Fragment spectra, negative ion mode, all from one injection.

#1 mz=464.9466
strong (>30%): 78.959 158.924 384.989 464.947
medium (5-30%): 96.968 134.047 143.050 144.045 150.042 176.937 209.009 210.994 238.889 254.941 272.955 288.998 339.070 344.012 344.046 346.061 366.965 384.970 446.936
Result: Neutral losses: H2O to 446.936, SO3 to 384.989. Formula: undetermined. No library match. Retention 8.1 min.

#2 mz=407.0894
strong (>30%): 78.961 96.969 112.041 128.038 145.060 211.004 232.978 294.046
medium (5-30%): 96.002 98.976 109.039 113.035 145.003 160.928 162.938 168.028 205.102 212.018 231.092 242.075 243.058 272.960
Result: Low-mass fragments fit 113.035 C4H5N2O2-, 112.041 C5H6NO2-. Formula: undetermined. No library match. Retention 8.1 min.

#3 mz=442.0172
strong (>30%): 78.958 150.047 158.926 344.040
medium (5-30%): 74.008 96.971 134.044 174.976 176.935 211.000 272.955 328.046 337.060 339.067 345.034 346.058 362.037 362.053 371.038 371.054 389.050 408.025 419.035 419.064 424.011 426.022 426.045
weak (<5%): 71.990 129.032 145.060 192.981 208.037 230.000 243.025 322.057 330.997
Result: Neutral losses: H3PO4 to 344.040. [M-H]- of C10H15N5O11P2; a weak lead is Guanosine diphosphate, Nc1nc(=O)c2ncn(C3OC(COP(=O)(O)OP(=O)(O)O)C(O)C3O)c2[nH]1 or something close to it. Confidence 0.64. Retention 8.1 min.
Ranked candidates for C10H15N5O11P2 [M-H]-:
- 0.16 Guanosine diphosphate, Nc1nc(=O)c2ncn(C3OC(COP(=O)(O)OP(=O)(O)O)C(O)C3O)c2[nH]1
- 0.84 something else

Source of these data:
Organism: Homo sapiens
Acquired on: ABI Sciex 6600 TripleTOF
Preparation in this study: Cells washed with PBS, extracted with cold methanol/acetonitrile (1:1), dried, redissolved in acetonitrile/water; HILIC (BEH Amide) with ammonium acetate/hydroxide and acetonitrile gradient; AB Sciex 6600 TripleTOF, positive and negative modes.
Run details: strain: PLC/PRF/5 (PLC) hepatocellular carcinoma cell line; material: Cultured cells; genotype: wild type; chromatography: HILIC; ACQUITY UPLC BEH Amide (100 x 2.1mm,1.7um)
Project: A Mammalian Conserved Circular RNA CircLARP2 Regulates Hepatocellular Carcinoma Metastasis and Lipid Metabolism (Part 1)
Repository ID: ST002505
